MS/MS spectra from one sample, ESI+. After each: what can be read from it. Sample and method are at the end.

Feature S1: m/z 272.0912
81.070 | 591 <C6H9+>
105.033 | 9999 <C7H5O+>
131.085 | 528 <C10H11+>
145.101 | 882
159.117 | 638
173.132 | 669
192.910 | 723
240.066 | 2851 <C14H10NO3+ (CH4O lost)>
253.194 | 1769
254.247 | 4008
-> Ion C15H14NO4+, likely [M+H]+ of C15H13NO4; structure open. Class: Benzene and substituted derivatives. Estimated probability 0.81. It comes off at 5.2 min.
Chance of each structure for C15H13NO4 [M+H]+: methyl 3-benzamido-2-hydroxybenzoate, COC(=O)c1cccc(NC(=O)c2ccccc2)c1O 0.04; methyl 2-benzamido-5-hydroxybenzoate, COC(=O)c1cc(O)ccc1NC(=O)c1ccccc1 0.03; COC(=O)c1cc(NC(=O)c2ccccc2)ccc1O (in silico) 0.03; none of these 0.90

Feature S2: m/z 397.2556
67.054 | 1125 <C5H7+>
81.070 | 1025 <C6H9+>
95.085 | 1215 <C7H11+>
104.107 | 3657
109.101 | 1207 <C8H13+>
121.101 | 1036 <C9H13+>
145.101 | 1241 <C11H13+>
159.116 | 1025 <C12H15+>
337.234 | 2600 <C18H34NaO4+ (C2H4O2 lost)>
397.257 | 9999 <C20H38NaO6+ (precursor)>
-> Best ion formula, uncertain: C20H38NaO6+. Another ion of the same compound would help confirm this. Estimated probability 0.66. It comes off at 5.2 min.

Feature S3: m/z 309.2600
81.070 | 1129 <C6H9+>
95.085 | 1099 <C7H11+>
107.085 | 1067 <C8H11+>
145.101 | 1950 <C11H13+>
147.116 | 1052 <C11H15+>
149.132 | 1143 <C11H17+>
161.132 | 1103 <C12H17+>
199.148 | 1243 <C15H19+>
213.164 | 1195 <C16H21+ (C7H12 lost)>
309.257 | 9999 <C23H33+ (precursor)>
-> Best ion formula, uncertain: C23H33+. Estimated probability 0.71. It comes off at 5.2 min.

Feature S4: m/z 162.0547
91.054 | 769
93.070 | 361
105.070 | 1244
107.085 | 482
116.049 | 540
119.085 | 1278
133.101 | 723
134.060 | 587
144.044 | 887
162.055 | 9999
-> Ion C9H8NO2+, likely [M+H]+ of C9H7NO2; structure open. It comes off at 5.3 min.

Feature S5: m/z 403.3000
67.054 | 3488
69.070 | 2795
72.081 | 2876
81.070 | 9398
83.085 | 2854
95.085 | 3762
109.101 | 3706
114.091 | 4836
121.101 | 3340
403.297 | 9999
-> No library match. No confident formula. Low-mass fragments fit 121.101 C9H13+, 114.091 C6H12NO+, 109.101 C8H13+, 95.085 C7H11+, 83.085 C6H11+, 81.070 C6H9+, 72.081 C4H10N+, 69.070 C5H9+, 67.054 C5H7+. It comes off at 5.3 min.

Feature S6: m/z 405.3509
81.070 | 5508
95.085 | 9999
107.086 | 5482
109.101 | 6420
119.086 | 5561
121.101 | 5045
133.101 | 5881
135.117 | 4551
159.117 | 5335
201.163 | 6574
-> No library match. Candidate ion formulas, none certain: C30H45+ (score 0.89, explains 100%). Under C30H45+: main product ions: 201.163 C15H21+, 159.117 C12H15+, 135.117 C10H15+, 133.101 C10H13+, 121.101 C9H13+, 119.086 C9H11+, 109.101 C8H13+, 107.086 C8H11+, 95.085 C7H11+, 81.070 C6H9+. It comes off at 5.3 min.

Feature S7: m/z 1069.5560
85.028 | 5825 <C4H5O2+>
95.085 | 2785 <C7H11+>
109.101 | 2254 <C8H13+>
127.039 | 4348 <C6H7O3+>
141.018 | 2964 <C6H5O4+>
145.049 | 7714 <C6H9O4+>
201.164 | 2925 <C15H21+>
203.179 | 2140 <C15H23+>
405.351 | 2397 <C30H45+>
423.362 | 9999 <C30H47O+>
-> [M+H]+ of C54H84O21; probably Soyasaponin bg, CC1=C(O)C(=O)CC(OC2CC(C)(C)CC3C4=CCC5C6(C)CCC(OC7OC(C(=O)O)C(O)C(O)C7OC7OC(CO)C(O)C(O)C7OC7OC(C)C(O)C(O)C7O)C(C)(CO)C6CCC5(C)C4(C)CCC23C)O1 or a near isomer. Estimated probability 0.89. It comes off at 5.3 min.
Chance of each structure: Soyasaponin bg, CC1=C(O)C(=O)CC(OC2CC(C)(C)CC3C4=CCC5C6(C)CCC(OC7OC(C(=O)O)C(O)C(O)C7OC7OC(CO)C(O)C(O)C7OC7OC(C)C(O)C(O)C7O)C(C)(CO)C6CCC5(C)C4(C)CCC23C)O1 as [M+H]+ 0.21; Primulic acid, CC1OC(OC2C(OC3CCC4(C)C(CCC5(C)C4CC=C4C6CC(C)(C)CCC6(CO)C(O)CC45C)C3(C)C)OC(C(=O)O)C(OC3OC(COC4OC(CO)C(O)C(O)C4O)C(O)C(O)C3O)C2O)C(O)C(O)C1O as [M+H-2H2O]+ 0.03; none of these 0.76

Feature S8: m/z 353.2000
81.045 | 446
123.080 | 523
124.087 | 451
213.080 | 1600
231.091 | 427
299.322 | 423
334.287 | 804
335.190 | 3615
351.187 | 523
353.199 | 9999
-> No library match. Candidate ion formulas, none certain: C17H29N4O2S+ (score 0.67, explains 70%). If right, neutral C17H28N4O2S, [M+H]+. Under C17H29N4O2S+: fragments: 335.190 C17H27N4OS+, 231.091 C8H15N4O2S+, 213.080 C8H13N4OS+, 124.087 C6H10N3+, 123.080 C8H11O+, 81.045 C4H5N2+. Precursor loses H2O to 335.190. It comes off at 5.3 min.

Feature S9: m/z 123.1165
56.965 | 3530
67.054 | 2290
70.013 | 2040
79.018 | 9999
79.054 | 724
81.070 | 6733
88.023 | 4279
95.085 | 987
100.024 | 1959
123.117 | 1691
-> Best ion formula, uncertain: C9H15+. Much of the strong signal is not assigned to this ion. It comes off at 5.4 min.

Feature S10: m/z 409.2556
81.070 | 3281 <C6H9+>
95.085 | 3745 <C7H11+>
107.085 | 2514 <C8H11+>
109.101 | 2470 <C8H13+>
119.086 | 2763 <C9H11+>
159.117 | 2269 <C12H15+>
161.132 | 2171 <C12H17+>
173.132 | 2093 <C13H17+>
187.148 | 2468 <C14H19+>
409.256 | 9999 <C21H38NaO6+ (precursor)>
-> Best ion formula, uncertain: C21H38NaO6+. A better scan would help confirm this. Estimated probability 0.71. It comes off at 5.4 min.

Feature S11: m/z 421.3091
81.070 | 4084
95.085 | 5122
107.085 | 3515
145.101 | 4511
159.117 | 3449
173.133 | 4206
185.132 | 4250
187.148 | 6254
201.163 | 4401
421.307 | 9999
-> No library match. No confident formula. Low-mass fragments fit 173.133 C13H17+, 159.117 C12H15+, 145.101 C11H13+, 107.085 C8H11+, 95.085 C7H11+, 81.070 C6H9+. It comes off at 5.4 min.

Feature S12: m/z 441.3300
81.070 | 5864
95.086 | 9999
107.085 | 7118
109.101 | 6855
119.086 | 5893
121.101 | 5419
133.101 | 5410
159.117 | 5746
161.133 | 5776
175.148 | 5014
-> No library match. Candidate ion formulas, none certain: C24H45N2O5+ (score 0.24, explains 100%). Low-mass fragments fit 161.133 C12H17+, 159.117 C12H15+, 133.101 C10H13+, 121.101 C9H13+, 119.086 C9H11+, 109.101 C8H13+, 107.085 C8H11+, 95.086 C7H11+, 81.070 C6H9+. It comes off at 5.4 min.

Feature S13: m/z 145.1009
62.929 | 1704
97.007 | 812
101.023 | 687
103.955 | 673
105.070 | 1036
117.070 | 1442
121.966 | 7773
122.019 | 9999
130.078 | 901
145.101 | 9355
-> Best ion formula, uncertain: C11H13+. May be an in-source fragment. Much of the strong signal is not assigned to this ion. It comes off at 5.4 min.

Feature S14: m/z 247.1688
81.070 | 3020 <C6H9+>
93.070 | 3444 <C7H9+>
95.085 | 3596 <C7H11+>
107.085 | 4997 <C8H11+>
133.101 | 2986 <C10H13+>
145.101 | 4062 <C11H13+>
201.164 | 9667 <C15H21+ (CH2O2 lost)>
215.119 | 5375
224.124 | 9999
247.170 | 9291 <C16H23O2+ (precursor)>
-> Ion formula C16H23O2+; adduct and structure open. Estimated probability 1.00. It comes off at 5.4 min.
Chance of each structure for C16H22O2 [M+H]+: C=C1CCCC2(C)CC3OC(=O)C4(CC4)C3CC12 0.22; C=C1CC2CC3C(=C)CCCC3(C)CC2OC1=O 0.08; none of these 0.70

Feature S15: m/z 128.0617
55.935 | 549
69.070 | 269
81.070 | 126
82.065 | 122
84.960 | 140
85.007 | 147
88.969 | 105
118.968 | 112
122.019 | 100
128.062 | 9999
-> Reads as inorganic or metal-containing ion. A better scan would help confirm this. Estimated probability 0.78. It comes off at 5.4 min.

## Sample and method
Organism: Mus musculus
MS platform: Q Exactive
Sleep: sleep deprivation
Treatment: BBS (control)
Strain: C57BL/6N
Material: stool
Method: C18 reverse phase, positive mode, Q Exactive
Latitude and longitude as deposited: 42.06 N, 87.67 W
Extract: methanol-water (1:1)
Time: post stress
Title: ONR Primary - Stool
Keywords: sleep, GNPS, ONR, Stool, Metabolomics
MassIVE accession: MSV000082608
